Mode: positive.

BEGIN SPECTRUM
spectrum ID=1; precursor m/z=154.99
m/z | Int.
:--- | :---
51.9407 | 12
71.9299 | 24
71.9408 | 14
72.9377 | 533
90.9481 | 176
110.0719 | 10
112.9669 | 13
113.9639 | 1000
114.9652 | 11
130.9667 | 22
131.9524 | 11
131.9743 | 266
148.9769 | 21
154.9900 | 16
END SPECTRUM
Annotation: Reads as inorganic or metal-containing ion. Confidence 0.80. RT 276 s.

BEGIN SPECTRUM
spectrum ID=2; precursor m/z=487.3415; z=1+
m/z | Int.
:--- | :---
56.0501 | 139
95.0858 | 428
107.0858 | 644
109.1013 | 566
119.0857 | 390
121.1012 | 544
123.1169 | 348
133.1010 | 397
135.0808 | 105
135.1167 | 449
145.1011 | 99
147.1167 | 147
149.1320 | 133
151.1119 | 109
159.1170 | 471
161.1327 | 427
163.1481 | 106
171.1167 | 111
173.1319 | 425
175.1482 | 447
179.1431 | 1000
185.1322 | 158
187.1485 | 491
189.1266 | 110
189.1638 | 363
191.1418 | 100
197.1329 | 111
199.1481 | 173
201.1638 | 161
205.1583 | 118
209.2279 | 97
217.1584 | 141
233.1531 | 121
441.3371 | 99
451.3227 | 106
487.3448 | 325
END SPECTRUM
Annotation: Fragments with one fitting formula: 171.1167 C13H15+, 163.1481 C12H19+, 161.1327 C12H17+, 159.1170 C12H15+, 151.1119 C10H15O+, 147.1167 C11H15+, 145.1011 C11H13+, 135.1167 C10H15+, 135.0808 C9H11O+, 133.1010 C10H13+, 123.1169 C9H15+, 121.1012 C9H13+, 119.0857 C9H11+, 109.1013 C8H13+, 107.0858 C8H11+, 95.0858 C7H11+, 56.0501 C3H6N+. RT 273 s.

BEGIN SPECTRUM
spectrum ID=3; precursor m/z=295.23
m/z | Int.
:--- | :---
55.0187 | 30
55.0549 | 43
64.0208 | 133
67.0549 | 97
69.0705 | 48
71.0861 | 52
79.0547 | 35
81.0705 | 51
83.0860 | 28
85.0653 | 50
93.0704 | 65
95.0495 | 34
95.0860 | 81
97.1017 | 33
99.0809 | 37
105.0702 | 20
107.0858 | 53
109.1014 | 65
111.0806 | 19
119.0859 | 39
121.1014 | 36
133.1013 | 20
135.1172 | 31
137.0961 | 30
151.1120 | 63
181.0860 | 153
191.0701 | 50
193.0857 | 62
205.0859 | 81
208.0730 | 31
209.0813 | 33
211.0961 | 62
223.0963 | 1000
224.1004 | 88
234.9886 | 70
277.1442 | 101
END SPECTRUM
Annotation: Fragments with one fitting formula: 95.0860 C7H11+, 93.0704 C7H9+, 85.0653 C5H9O+, 81.0705 C6H9+, 71.0861 C5H11+, 67.0549 C5H7+. RT 277 s.

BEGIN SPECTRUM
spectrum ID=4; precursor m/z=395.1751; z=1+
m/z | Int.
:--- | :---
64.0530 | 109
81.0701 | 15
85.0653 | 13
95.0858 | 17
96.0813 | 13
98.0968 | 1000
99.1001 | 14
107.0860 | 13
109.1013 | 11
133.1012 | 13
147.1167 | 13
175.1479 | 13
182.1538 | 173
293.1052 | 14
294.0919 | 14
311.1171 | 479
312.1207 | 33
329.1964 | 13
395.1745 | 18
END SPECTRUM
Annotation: Fragments with one fitting formula: 98.0968 C6H12N+. RT 281 s.

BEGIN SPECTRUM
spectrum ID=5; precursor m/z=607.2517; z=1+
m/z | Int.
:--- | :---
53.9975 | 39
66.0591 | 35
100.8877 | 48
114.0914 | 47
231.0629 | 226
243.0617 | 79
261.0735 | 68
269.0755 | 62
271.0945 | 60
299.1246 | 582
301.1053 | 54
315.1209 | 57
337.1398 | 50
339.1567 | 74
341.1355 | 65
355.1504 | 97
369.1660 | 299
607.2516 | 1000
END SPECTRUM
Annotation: Fragments with one fitting formula: 114.0914 C6H12NO+. RT 282 s.

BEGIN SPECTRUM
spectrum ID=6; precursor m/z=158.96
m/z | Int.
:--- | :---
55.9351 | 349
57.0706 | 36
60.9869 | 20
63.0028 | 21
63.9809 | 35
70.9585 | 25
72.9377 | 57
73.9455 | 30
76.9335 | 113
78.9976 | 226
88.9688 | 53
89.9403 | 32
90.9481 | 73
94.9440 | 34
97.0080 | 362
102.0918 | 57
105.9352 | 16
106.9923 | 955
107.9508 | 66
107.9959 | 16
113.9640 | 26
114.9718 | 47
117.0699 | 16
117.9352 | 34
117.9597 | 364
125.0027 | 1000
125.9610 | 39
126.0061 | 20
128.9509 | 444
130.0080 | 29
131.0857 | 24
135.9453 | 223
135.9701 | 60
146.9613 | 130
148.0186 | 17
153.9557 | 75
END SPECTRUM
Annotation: Reads as calcium adduct ion (CaC4H2NO2Na+). Confidence 0.69. RT 276 s.

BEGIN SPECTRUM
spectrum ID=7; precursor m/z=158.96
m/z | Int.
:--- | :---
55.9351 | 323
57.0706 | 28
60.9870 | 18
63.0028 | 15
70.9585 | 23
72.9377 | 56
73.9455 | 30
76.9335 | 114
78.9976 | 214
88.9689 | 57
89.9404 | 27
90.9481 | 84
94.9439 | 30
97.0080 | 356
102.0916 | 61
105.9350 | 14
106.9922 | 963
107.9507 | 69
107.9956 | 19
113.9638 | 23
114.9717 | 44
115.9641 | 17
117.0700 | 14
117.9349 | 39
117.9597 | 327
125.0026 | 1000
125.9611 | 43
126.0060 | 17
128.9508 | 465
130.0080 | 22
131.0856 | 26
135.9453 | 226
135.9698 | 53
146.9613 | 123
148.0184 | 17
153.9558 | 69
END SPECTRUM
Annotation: Reads as calcium adduct ion (CaC4H2NO2Na+). Confidence 0.69. RT 279 s.

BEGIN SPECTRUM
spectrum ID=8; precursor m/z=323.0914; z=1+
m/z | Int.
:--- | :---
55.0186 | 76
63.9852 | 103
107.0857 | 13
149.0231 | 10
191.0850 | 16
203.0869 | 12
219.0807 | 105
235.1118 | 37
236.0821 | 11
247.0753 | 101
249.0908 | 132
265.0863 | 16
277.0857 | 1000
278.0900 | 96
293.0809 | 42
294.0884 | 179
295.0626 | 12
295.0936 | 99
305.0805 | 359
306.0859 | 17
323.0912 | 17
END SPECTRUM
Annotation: Fragments with one fitting formula: 55.0186 C3H3O+. RT 282 s.

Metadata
Source: Euphorbiaceae
Instrument: Q-Exactive Plus
Preparation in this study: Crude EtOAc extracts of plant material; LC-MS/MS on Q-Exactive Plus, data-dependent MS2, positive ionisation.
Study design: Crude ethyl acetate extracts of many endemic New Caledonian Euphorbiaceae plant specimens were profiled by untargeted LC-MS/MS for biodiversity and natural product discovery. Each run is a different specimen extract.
Material: plant crude extract
Extract: ethyl acetate
Setting: New Caledonia
Method: Q-Exactive Plus, ddMS2, positive mode
Title: New Caledonian Euphorbiaceae part2
